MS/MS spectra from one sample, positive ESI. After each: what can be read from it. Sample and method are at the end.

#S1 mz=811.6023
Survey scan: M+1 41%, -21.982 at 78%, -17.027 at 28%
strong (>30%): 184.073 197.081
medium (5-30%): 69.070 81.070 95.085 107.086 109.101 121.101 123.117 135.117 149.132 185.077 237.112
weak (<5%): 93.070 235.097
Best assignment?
[M+H]+ of PC 38:4, C46H84NO8P. What was isolated is the M+1 isotope of that ion. Confidence 0.91. RT 1371 s. Collision energy 27.5.

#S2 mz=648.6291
strong (>30%): 81.070 [C6H9+] 262.253 [C18H32N+] 264.268 [C18H34N+]
medium (5-30%): 67.054 [C5H7+] 69.070 [C5H9+] 79.054 [C6H7+] 83.085 [C6H11+] 91.054 [C7H7+] 93.070 [C7H9+] 95.085 [C7H11+] 105.070 [C8H9+] 107.085 [C8H11+] 109.101 [C8H13+] 119.086 [C9H11+] 121.101 [C9H13+] 123.117 [C9H15+] 131.086 [C10H11+] 133.101 [C10H13+] 135.117 [C10H15+] 252.268 [C17H34N+] 280.263 [C18H34NO+] 282.279 [C18H36NO+]
What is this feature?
Probably Cer 42:2;O2, C42H81NO3, as [M+H]+. Confidence 0.89. The spectrum may be mixed. RT 1371 s. Collision energy 27.5.

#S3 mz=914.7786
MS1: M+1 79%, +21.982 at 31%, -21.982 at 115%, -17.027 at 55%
strong (>30%): 67.054 [C5H7+] 81.070 [C6H9+] 83.085 [C6H11+] 95.086 [C7H11+] 109.101 [C8H13+] 121.101 [C9H13+] 123.117 [C9H15+] 135.117 [C10H15+] 179.143 [C12H19O+] 183.137 [C11H19O2+] 277.215 [C18H29O2+] 279.232 [C18H31O2+] 601.517 [C39H69O4+] 603.532 [C39H71O4+] 615.498 [C39H67O5+] 617.512 [C39H69O5+]
medium (5-30%): 69.070 [C5H9+] 93.070 [C7H9+] 107.086 [C8H11+] 153.127 [C10H17O+] 184.073 251.236 [C17H31O+]
Best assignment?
Ion formula probably C57H104NO7+. RT 1374 s. Collision energy 27.5.

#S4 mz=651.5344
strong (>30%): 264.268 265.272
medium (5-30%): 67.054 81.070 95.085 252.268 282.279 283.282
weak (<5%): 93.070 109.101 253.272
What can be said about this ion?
Small ions: 95.085 C7H11+, 81.070 C6H9+, 67.054 C5H7+. The spectrum may be mixed. RT 1374 s. Collision energy 27.5.

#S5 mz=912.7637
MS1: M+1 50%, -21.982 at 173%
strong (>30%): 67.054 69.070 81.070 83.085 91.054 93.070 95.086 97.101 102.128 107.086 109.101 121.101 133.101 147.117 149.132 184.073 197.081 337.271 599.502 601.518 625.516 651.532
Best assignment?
Small ions: 149.132 C11H17+, 147.117 C11H15+, 133.101 C10H13+, 121.101 C9H13+, 109.101 C8H13+, 107.086 C8H11+, 102.128 C6H16N+, 97.101 C7H13+, 95.086 C7H11+, 93.070 C7H9+, 91.054 C7H7+, 83.085 C6H11+, 81.070 C6H9+, 69.070 C5H9+, 67.054 C5H7+. Possible markers: 91.054 (benzyl or tropylium). RT 1374 s. Collision energy 27.5.

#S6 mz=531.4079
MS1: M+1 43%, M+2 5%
strong (>30%): 105.000 [C3H5O2S+]
medium (5-30%): 57.070 [C4H9+] 71.086 [C5H11+] 73.028 [C3H5O2+] 85.101 [C6H13+] 97.101 [C7H13+] 111.117 [C8H15+] 123.011 [C3H7O3S+]
weak (<5%): 69.070 [C5H9+] 83.085 [C6H11+]
What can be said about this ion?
[M+H]+ of C30H58O5S; probably CCCCCCCCCCCCOC(=O)CCSCCC(=O)OCCCCCCC(O)CCCCC or a near isomer. Confidence 0.87. RT 1375 s. Collision energy 27.5.
Chance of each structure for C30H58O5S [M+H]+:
- Didodecyl 3,3'-sulphinylbispropionate, CCCCCCCCCCCCOC(=O)CC[S+]([O-])CCC(=O)OCCCCCCCCCCCC: 0.30
- CCCCCCCCCCCCOC(=O)CCSCCC(=O)OCCCCCCC(O)CCCCC: 0.05
- CCCCCCCCCCCCOC(=O)CCSCC(O)C(=O)OCCCCCCCCCCCC: 0.04
- CC(C)CCCCCCCCCOC(=O)CC[S+]([O-])CCC(=O)OCCCCCCCCCC(C)C (in silico): 0.03
- CCCCCCCCCCCCOC(=O)CCSCCC(=O)OCCCCCCCCCCCCO (in silico): 0.03
- something else: 0.55

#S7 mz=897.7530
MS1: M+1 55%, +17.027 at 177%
strong (>30%): 81.070 [C6H9+] 95.085 [C7H11+] 99.080 [C6H11O+] 102.128 109.101 [C8H13+] 121.101 [C9H13+] 135.117 [C10H15+] 179.143 [C12H19O+] 277.216 [C18H29O2+] 615.496 [C39H67O5+]
medium (5-30%): 67.055 [C5H7+] 69.070 [C5H9+] 71.086 [C5H11+] 83.086 [C6H11+] 93.070 [C7H9+] 97.101 [C7H13+] 107.086 [C8H11+] 149.133 [C11H17+] 161.132 [C12H17+] 265.252 [C18H33O+] 339.289 [C21H39O3+] 603.533 [C39H71O4+]
Identity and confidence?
Ion formula probably C57H101O7+. This ion alone may not settle the call. Confidence 0.67. RT 1377 s. Collision energy 27.5.

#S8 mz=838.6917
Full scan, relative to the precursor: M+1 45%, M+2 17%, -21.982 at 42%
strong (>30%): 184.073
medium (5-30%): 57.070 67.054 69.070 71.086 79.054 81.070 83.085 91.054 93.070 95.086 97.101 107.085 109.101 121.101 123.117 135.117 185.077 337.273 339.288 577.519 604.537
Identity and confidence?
Small ions: 135.117 C10H15+, 123.117 C9H15+, 121.101 C9H13+, 109.101 C8H13+, 107.085 C8H11+, 97.101 C7H13+, 95.086 C7H11+, 93.070 C7H9+, 91.054 C7H7+, 83.085 C6H11+, 81.070 C6H9+, 79.054 C6H7+, 71.086 C5H11+, 69.070 C5H9+, 67.054 C5H7+, 57.070 C4H9+. RT 1377 s. Collision energy 27.5.

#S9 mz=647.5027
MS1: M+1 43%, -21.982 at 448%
strong (>30%): 67.054 [C5H7+] 79.054 [C6H7+] 81.070 [C6H9+] 91.054 [C7H7+] 93.070 [C7H9+] 95.086 [C7H11+] 264.268 265.272
medium (5-30%): 69.070 [C5H9+] 83.086 [C6H11+] 105.070 [C8H9+] 107.085 [C8H11+] 109.101 [C8H13+] 117.070 [C9H9+] 119.085 [C9H11+] 121.101 [C9H13+] 123.117 [C9H15+] 131.085 [C10H11+] 133.101 [C10H13+] 145.101 [C11H13+] 282.279 647.494
Best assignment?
Ion formula probably C43H67O4+. This scan alone may not settle the call. Confidence 0.86. RT 1378 s. Collision energy 27.5.

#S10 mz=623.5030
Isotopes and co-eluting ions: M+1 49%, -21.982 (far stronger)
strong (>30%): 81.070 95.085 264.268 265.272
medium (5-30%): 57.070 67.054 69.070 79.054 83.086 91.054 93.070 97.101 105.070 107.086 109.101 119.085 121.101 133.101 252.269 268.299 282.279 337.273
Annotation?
Small ions: 133.101 C10H13+, 121.101 C9H13+, 119.085 C9H11+, 109.101 C8H13+, 107.086 C8H11+, 105.070 C8H9+, 97.101 C7H13+, 95.085 C7H11+, 93.070 C7H9+, 91.054 C7H7+, 83.086 C6H11+, 81.070 C6H9+, 79.054 C6H7+, 69.070 C5H9+, 67.054 C5H7+, 57.070 C4H9+. Possible markers: 91.054 (benzyl or tropylium). RT 1379 s. Collision energy 27.5.

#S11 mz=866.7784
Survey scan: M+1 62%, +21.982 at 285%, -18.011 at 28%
strong (>30%): 81.070 [C6H9+] 95.086 [C7H11+] 549.490 [C35H65O4+] 551.502 [C35H67O4+] 575.503 577.518 [C37H69O4+]
medium (5-30%): 57.070 [C4H9+] 67.054 [C5H7+] 69.070 [C5H9+] 71.086 [C5H11+] 83.086 [C6H11+] 85.101 [C6H13+] 97.101 [C7H13+] 109.101 [C8H13+] 121.101 [C9H13+] 123.117 [C9H15+] 135.117 [C10H15+] 137.133 [C10H17+] 184.074 239.237 [C16H31O+] 263.236 [C18H31O+] 313.274 [C19H37O3+]
Annotation?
Ion formula C53H104NO7+; adduct and structure open. Likely class: Glycerolipids. Confidence 0.99. RT 1380 s. Collision energy 27.5.

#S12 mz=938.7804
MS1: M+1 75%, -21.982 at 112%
strong (>30%): 57.070 [C4H9+] 67.054 [C5H7+] 69.070 [C5H9+] 71.086 [C5H11+] 81.070 [C6H9+] 83.086 [C6H11+] 91.054 [C7H7+] 93.070 [C7H9+] 95.085 [C7H11+] 97.101 [C7H13+] 109.101 [C8H13+] 119.085 [C9H11+] 121.101 [C9H13+] 133.101 [C10H13+] 135.116 [C10H15+] 145.101 [C11H13+] 337.275 [C21H37O3+] 339.288 [C19H40NaO3+]
medium (5-30%): 123.117 [C9H15+] 131.085 [C10H11+] 379.283 623.504
What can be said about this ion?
Ion formula probably C57H105NNaO7+. This ion alone may not settle the call. Confidence 0.71. RT 1380 s. Collision energy 27.5.

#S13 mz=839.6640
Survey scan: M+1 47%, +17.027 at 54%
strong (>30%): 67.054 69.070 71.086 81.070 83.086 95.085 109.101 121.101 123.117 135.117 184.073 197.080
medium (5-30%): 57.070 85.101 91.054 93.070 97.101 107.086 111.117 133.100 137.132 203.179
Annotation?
Small ions: 137.132 C10H17+, 135.117 C10H15+, 133.100 C10H13+, 123.117 C9H15+, 121.101 C9H13+, 111.117 C8H15+, 109.101 C8H13+, 107.086 C8H11+, 97.101 C7H13+, 95.085 C7H11+, 93.070 C7H9+, 91.054 C7H7+, 85.101 C6H13+, 83.086 C6H11+, 81.070 C6H9+, 71.086 C5H11+, 69.070 C5H9+, 67.054 C5H7+, 57.070 C4H9+. RT 1381 s. Collision energy 27.5.

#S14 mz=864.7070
strong (>30%): 57.070 [C4H9+] 67.054 [C5H7+] 69.070 [C5H9+] 71.086 [C5H11+] 81.070 [C6H9+] 83.085 [C6H11+] 85.101 [C6H13+] 93.070 [C7H9+] 95.085 [C7H11+] 97.101 [C7H13+] 109.101 [C8H13+] 121.101 [C9H13+] 123.117 [C9H15+] 135.117 [C10H15+] 183.138 [C11H19O2+] 197.081 [C10H13O4+] 313.274 [C19H37O3+] 519.439 [C33H59O4+] 551.504 [C35H67O4+] 577.517 [C37H69O4+] 591.498 [C37H67O5+]
medium (5-30%): 107.085 [C8H11+]
Which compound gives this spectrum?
Ion formula probably C55H94NO6+. The spectrum may be mixed. RT 1388 s. Collision energy 27.5.

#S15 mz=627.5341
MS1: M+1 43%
strong (>30%): 67.054 [C5H7+] 81.070 [C6H9+] 95.085 [C7H11+] 109.101 [C8H13+] 123.117 [C9H15+] 627.535 [C41H71O4+ (precursor)]
medium (5-30%): 55.055 [C4H7+] 69.070 [C5H9+] 79.054 [C6H7+] 83.085 [C6H11+] 93.070 [C7H9+] 97.101 [C7H13+] 105.070 [C8H9+] 107.085 [C8H11+] 119.085 [C9H11+] 121.101 [C9H13+] 133.101 [C10H13+] 135.116 [C10H15+] 137.133 [C10H17+] 147.117 [C11H15+] 149.133 [C11H17+] 291.268 [C20H35O+]
What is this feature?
Likely formula C41H72O5 ([M+H-H2O]+, ion C41H71O4+). Confidence 0.87. RT 1389 s. Collision energy 27.5.

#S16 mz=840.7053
strong (>30%): 67.054 [C5H7+] 81.070 [C6H9+] 83.086 [C6H11+] 93.070 [C7H9+] 95.085 [C7H11+] 107.085 [C8H11+] 109.101 [C8H13+] 121.101 [C9H13+] 123.117 [C9H15+] 133.101 [C10H13+] 337.273 [C21H37O3+] 543.440 [C35H59O4+] 599.504 [C39H67O4+]
medium (5-30%): 57.070 [C4H9+] 69.070 [C5H9+] 97.101 [C7H13+] 119.086 [C9H11+] 135.117 [C10H15+] 149.132 [C11H17+] 163.148 [C12H19+] 197.081 [C10H13O4+] 545.455 [C35H61O4+]
Annotation?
Ion formula probably C53H94NO6+. The spectrum may be mixed. RT 1389 s. Collision energy 27.5.

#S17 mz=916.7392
strong (>30%): 67.054 [C5H7+] 69.070 [C5H9+] 81.070 [C6H9+] 83.085 [C6H11+] 93.070 [C7H9+] 95.085 [C7H11+] 109.101 [C8H13+] 121.101 [C9H13+] 135.117 [C10H15+] 153.127 [C10H17O+] 183.138 [C11H19O2+] 279.231 [C18H31O2+] 603.533 [C39H71O4+] 617.513 [C39H69O5+]
medium (5-30%): 91.054 [C7H7+] 97.101 [C7H13+] 107.085 [C8H11+] 123.117 [C9H15+] 133.101 [C10H13+] 149.132 [C11H17+] 251.237 [C17H31O+] 339.288 [C21H39O3+]
Annotation?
Ion formula probably C59H98NO6+. The spectrum may be mixed. RT 1391 s. Collision energy 27.5.

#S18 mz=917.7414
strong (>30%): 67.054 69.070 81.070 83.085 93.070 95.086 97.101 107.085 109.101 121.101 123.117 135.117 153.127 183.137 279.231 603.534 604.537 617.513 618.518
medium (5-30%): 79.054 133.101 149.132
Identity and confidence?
Small ions: 153.127 C10H17O+, 149.132 C11H17+, 135.117 C10H15+, 133.101 C10H13+, 123.117 C9H15+, 121.101 C9H13+, 109.101 C8H13+, 107.085 C8H11+, 97.101 C7H13+, 95.086 C7H11+, 93.070 C7H9+, 83.085 C6H11+, 81.070 C6H9+, 79.054 C6H7+, 69.070 C5H9+, 67.054 C5H7+. The spectrum may be mixed. RT 1391 s. Collision energy 27.5.

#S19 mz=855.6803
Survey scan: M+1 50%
strong (>30%): 59.061 60.081 183.065 [C9H11O4+] 197.081 [C10H13O4+]
medium (5-30%): 60.056 81.070 [C6H9+] 95.085 [C7H11+] 107.085 [C8H11+] 109.101 [C8H13+] 121.101 [C9H13+] 123.117 [C9H15+] 135.117 [C10H15+] 137.133 [C10H17+] 147.116 [C11H15+] 149.132 [C11H17+] 163.147 [C12H19+] 175.148 [C13H19+] 177.164 [C13H21+] 189.163 [C14H21+] 199.060 [C9H11O5+] 203.179 [C15H23+] 225.112 [C12H17O4+]
What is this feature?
Ion formula probably C52H96KO6+. This ion alone may not settle the call. Confidence 0.70. RT 1392 s. Collision energy 27.5.

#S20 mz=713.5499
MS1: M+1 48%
strong (>30%): 197.081 [C10H13O4+]
medium (5-30%): 95.085 [C7H11+] 109.101 [C8H13+] 149.132 [C11H17+]
weak (<5%): 81.070 [C6H9+] 121.101 [C9H13+] 123.117 [C9H15+] 135.117 [C10H15+] 163.148 [C12H19+] 237.112 [C13H17O4+]
Identity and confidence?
Ion formula probably C48H73O4+. Confidence 0.55. RT 1392 s. Collision energy 27.5.

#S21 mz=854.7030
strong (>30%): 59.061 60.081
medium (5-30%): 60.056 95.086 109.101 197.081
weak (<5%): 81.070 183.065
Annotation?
Small ions: 109.101 C8H13+, 95.086 C7H11+, 60.081 C3H10N+, 59.061 C2H7N2+. RT 1392 s. Collision energy 27.5.

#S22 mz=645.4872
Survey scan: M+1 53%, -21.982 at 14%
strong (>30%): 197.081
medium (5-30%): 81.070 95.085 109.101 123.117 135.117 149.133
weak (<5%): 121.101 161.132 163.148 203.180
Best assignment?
Ranked ion formulas (unconfirmed): C43H65O4+, score 0.75. If right, neutral C43H64O4, [M+H]+. Under C43H65O4+: fragments: 203.180 C15H23+, 197.081 C10H13O4+, 163.148 C12H19+, 161.132 C12H17+, 149.133 C11H17+, 135.117 C10H15+, 123.117 C9H15+, 121.101 C9H13+, 109.101 C8H13+, 95.085 C7H11+, 81.070 C6H9+. RT 1392 s. Collision energy 27.5.

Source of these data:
Mass spectrometer: Thermo Q Exactive Orbitrap
Method: positive mode
Run type: pooled QC
This injection: treatment: High Fat Diet; material: Heart; chromatography: Reversed phase; Imtakt Cadenza CD-C18 (150 x 2.1mm, 3um); sample source: Heart
Data set: Effect of high fat diet on heart lipidome in CHCHD10 mutant mice
Accession: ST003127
